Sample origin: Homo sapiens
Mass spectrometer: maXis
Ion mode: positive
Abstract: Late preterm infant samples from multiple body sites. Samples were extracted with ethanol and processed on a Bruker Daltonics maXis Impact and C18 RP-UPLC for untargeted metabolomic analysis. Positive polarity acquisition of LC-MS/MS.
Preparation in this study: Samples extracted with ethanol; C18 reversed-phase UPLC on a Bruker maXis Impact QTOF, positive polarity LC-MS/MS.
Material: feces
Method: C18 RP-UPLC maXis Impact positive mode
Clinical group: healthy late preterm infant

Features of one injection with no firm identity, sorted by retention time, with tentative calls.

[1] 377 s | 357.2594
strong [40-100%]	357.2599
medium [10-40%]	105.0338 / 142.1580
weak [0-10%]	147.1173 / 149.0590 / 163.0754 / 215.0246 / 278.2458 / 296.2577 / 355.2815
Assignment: Small ions: 147.1173 C11H15+, 142.1580 C9H20N+.

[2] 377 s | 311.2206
strong [40-100%]	105.0335 [C7H5O+] / 149.0588 [C9H9O2+ (loss of C9H22O2)]
medium [10-40%]	293.2098 [C18H29O3+ (loss of H2O)]
weak [0-10%]	95.0493 / 95.0854 / 107.0853 / 109.1004 / 121.1016 / 125.0950 / 131.0857
Assignment: Composition C18H31O4+; not identified further. This scan alone may not settle the call.

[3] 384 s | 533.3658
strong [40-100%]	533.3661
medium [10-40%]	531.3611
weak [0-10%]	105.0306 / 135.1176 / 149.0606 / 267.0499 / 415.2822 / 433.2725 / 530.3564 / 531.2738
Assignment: Ion formula probably C26H54NaO9+. This ion alone may not settle the call.

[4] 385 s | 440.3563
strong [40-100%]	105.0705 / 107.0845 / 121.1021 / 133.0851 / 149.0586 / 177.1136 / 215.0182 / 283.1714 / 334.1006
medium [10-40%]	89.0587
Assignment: Ion formula probably C22H50NO7+.

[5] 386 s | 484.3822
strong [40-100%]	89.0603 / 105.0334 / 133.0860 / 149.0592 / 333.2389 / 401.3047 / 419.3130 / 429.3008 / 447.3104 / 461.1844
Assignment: Ion formula probably C24H54NO8+.

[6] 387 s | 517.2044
strong [40-100%]	149.0590 [C9H9O2+]
medium [10-40%]	105.0334 [C7H5O+] / 150.0626
weak [0-10%]	113.0591 / 193.0847 [C11H13O3+] / 351.1421 / 515.3670
Assignment: Ion formula probably C27H33O10+. Class: Benzene and substituted derivatives.

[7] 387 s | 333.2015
strong [40-100%]	149.0592 [C9H9O2+ (loss of C9H21NaO2)]
medium [10-40%]	105.0332 [C7H5O+] / 150.0633
weak [0-10%]	95.0875 / 106.0379 / 197.0101 / 215.0197 / 285.0638 / 331.1846 / 333.2034 [C18H30NaO4+ (precursor)]
Assignment: Ion C18H30NaO4+, likely [M+Na]+ of C18H30O4; structure open. This ion alone may not settle the call.

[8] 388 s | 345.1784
strong [40-100%]	105.0334 [C7H5O+] / 163.0743 [C10H11O2+ (loss of C5H20NaO3P)] / 345.1769 [C15H31NaO5P+ (precursor)]
medium [10-40%]	164.0769 / 289.1150
weak [0-10%]	106.0365 / 149.0594 / 215.0195 / 215.0428 [C7H13NaO4P+ (loss of C8H18O)] / 233.0558
Assignment: Ion C15H31NaO5P+, likely [M+Na]+ of C15H31O5P; structure open. Class: Organic phosphonic acids and derivatives. This scan alone may not settle the call.
Ranked candidates for C15H31O5P [M+Na]+: butyl 3-dibutoxyphosphorylpropanoate, CCCCOC(=O)CCP(=O)(OCCCC)OCCCC (33%); butyl 2-dibutoxyphosphorylpropanoate, CCCCOC(=O)C(C)P(=O)(OCCCC)OCCCC (5%); something else (62%)

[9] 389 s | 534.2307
strong [40-100%]	149.0592 [C9H9O2+]
medium [10-40%]	150.0624
weak [0-10%]	105.0340 [C7H5O+] / 113.0599 / 193.0860 [C11H13O3+] / 347.1094 / 351.1400 / 352.1435 / 531.3621 / 532.3646
Assignment: Ion C27H36NO10+, likely [M+NH4]+ of C27H32O10; structure open. Class: Benzene and substituted derivatives. This scan alone may not settle the call.
Ranked candidates for C27H32O10 [M+NH4]+: O=C(CCCC(=O)OCCOCCOC(=O)c1ccccc1)OCCOCCOC(=O)c1ccccc1 (in silico) (13%); CC(CC(=O)OCCOCCOC(=O)c1ccccc1)C(=O)OCCOCCOC(=O)c1ccccc1 (in silico) (3%); something else (84%)

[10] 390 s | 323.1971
strong [40-100%]	136.9995 [C3H6O4P+ (loss of C12H26O)]
medium [10-40%]	155.0101 [C3H8O5P+ (loss of C12H24)] / 195.0785 [C7H16O4P+ (loss of C8H16O)] / 223.0754
weak [0-10%]	109.0048 [C2H6O3P+] / 138.0025 / 167.0853 / 205.0695 / 211.0708 / 251.0678
Assignment: [M+H]+ of C15H31O5P; best candidate, uncertain: butyl 3-dibutoxyphosphorylpropanoate, CCCCOC(=O)CCP(=O)(OCCCC)OCCCC. Class: Organic phosphonic acids and derivatives.
Ranked candidates for C15H31O5P [M+H]+: butyl 3-dibutoxyphosphorylpropanoate, CCCCOC(=O)CCP(=O)(OCCCC)OCCCC (69%); something else (31%)

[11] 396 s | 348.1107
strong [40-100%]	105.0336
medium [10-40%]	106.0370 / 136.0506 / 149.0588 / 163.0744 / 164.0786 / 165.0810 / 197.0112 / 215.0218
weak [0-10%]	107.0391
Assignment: Not annotated.

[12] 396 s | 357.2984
strong [40-100%]	105.0335 [C7H5O+] / 135.1160 [C10H15+] / 163.0746 / 265.2506 [C18H33O+ (loss of C3H8O3)] / 339.2882 [C21H39O3+ (loss of H2O)] / 357.2980 [C21H41O4+ (precursor)]
medium [10-40%]	83.0863 [C6H11+] / 97.1015 [C7H13+] / 109.1008 [C8H13+] / 121.1002 [C9H13+]
Assignment: Composition C21H41O4+; not identified further. Class: Glycerolipids.

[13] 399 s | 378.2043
strong [40-100%]	105.0333 [C7H5O+] / 163.0749 [C10H11O2+]
medium [10-40%]	215.0195 / 339.2188 / 357.2306
weak [0-10%]	106.0381 / 149.0574 / 150.0605 / 164.0780 / 197.0092
Assignment: Ion formula probably C24H28NO3+.

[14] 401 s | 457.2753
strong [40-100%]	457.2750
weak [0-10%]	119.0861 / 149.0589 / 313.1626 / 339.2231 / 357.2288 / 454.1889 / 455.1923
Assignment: Ion formula probably C22H42NaO8+. This scan alone may not settle the call.

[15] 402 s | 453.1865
strong [40-100%]	453.1860 [C24H30NaO7+ (precursor)]
medium [10-40%]	155.0705 [C8H11O3+]
weak [0-10%]	89.0610 / 105.0323 [C7H5O+] / 145.1199 / 157.0867 / 163.1329 [C8H19O3+] / 173.0793 / 295.0678 / 331.1512 [C17H24NaO5+ (loss of C7H6O2)]
Assignment: Ion formula probably C24H30NaO7+. This scan alone may not settle the call.
Ranked candidates for C24H30O7 [M+Na]+: CC(COCCOCCOCC(C)OC(=O)c1ccccc1)OC(=O)c1ccccc1 (16%); something else (84%)

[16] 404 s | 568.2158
strong [40-100%]	149.0591 [C9H9O2+]
medium [10-40%]	193.0852 [C11H13O3+] / 227.1729
weak [0-10%]	105.0338 [C7H5O+] / 150.0626 / 163.0739 / 199.1801 / 340.2561 / 381.0927 / 451.1338
Assignment: Ion C30H34NO10+, likely [M+NH4]+ of C30H30O10; structure open. Class: Benzene and substituted derivatives. This scan alone may not settle the call.
Ranked candidates for C30H30O10 [M+NH4]+: O=C(OCCOCCOC(=O)c1ccccc1C(=O)OCCOCCOC(=O)c1ccccc1)c1ccccc1 (in silico) (14%); O=C(OCCOCCOC(=O)c1ccc(C(=O)OCCOCCOC(=O)c2ccccc2)cc1)c1ccccc1 (in silico) (5%); something else (81%)

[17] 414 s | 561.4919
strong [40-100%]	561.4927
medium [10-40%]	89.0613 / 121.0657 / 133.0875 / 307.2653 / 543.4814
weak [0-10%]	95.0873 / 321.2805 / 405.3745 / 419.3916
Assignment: Mass differences fit H2O to 543.4814.

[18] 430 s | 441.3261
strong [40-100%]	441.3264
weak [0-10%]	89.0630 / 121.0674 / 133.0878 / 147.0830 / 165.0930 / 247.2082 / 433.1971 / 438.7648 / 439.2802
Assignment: Unknown.

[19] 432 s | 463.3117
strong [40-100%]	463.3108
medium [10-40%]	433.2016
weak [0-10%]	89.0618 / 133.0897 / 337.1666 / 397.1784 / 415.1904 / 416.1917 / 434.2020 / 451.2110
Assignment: Ion formula probably C24H44N2NaO5+. This ion alone may not settle the call.

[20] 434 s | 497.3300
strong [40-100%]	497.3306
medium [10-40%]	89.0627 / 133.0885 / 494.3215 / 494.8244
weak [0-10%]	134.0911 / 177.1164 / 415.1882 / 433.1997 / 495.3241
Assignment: Unassigned.

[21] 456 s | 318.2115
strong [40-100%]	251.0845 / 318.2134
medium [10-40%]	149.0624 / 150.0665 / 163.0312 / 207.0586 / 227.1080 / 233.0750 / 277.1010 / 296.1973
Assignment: Unassigned.

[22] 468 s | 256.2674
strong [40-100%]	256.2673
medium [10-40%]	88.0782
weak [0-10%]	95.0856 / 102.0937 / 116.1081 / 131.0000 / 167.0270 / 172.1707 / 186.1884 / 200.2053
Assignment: Mass differences fit C4H8 to 200.2053.

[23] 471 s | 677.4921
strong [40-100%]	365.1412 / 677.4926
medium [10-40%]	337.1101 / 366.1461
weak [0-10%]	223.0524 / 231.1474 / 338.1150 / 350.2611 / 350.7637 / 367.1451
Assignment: Ion formula probably C38H70NaO8+. This ion alone may not settle the call.

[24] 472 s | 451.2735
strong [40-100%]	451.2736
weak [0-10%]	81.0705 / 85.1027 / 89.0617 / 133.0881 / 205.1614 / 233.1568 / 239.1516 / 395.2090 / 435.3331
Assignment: Small ions: 81.0705 C6H9+.

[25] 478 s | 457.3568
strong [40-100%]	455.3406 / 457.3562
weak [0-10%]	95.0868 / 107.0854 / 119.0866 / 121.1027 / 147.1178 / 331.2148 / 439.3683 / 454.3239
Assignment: Ion formula probably C30H47O3+. What was isolated is the M+2 isotope of that ion.

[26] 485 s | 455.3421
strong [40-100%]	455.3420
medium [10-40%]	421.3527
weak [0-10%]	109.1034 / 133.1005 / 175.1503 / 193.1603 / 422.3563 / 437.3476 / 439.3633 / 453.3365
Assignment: Small ions: 133.1005 C10H13+.

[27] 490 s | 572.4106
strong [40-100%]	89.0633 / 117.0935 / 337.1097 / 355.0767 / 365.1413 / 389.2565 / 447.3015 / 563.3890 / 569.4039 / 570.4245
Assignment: Ion formula probably C31H58NO8+. The call may need more than this one scan. Much of the strong signal is not assigned to this ion.

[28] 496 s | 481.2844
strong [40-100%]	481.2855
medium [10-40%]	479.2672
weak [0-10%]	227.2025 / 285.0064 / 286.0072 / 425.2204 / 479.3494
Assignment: Ion formula probably C32H37N2O2+. This scan alone may not settle the call.

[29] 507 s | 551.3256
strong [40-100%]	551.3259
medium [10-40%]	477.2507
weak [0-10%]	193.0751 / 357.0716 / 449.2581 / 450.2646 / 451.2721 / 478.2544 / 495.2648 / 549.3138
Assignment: Ion formula probably C33H44FN2O4+. This scan alone may not settle the call.

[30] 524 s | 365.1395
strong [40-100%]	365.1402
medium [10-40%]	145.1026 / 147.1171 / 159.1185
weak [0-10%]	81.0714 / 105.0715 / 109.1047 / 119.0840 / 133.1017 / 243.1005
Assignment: Small ions: 147.1171 C11H15+, 133.1017 C10H13+.

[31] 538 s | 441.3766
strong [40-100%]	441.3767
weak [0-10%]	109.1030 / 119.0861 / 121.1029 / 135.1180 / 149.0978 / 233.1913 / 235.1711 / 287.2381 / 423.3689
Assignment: Not annotated.

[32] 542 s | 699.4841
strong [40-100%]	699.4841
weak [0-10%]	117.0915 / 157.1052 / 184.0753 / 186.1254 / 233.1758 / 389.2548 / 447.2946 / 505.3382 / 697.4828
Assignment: Small ions: 117.0915 C6H13O2+.

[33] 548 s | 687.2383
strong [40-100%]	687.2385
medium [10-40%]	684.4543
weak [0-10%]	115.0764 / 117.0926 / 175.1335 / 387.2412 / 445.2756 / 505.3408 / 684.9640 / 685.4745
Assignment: No confident match or formula.

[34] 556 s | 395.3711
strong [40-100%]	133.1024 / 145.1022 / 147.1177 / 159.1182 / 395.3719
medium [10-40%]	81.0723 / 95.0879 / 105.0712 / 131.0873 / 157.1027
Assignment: No confident match or formula.
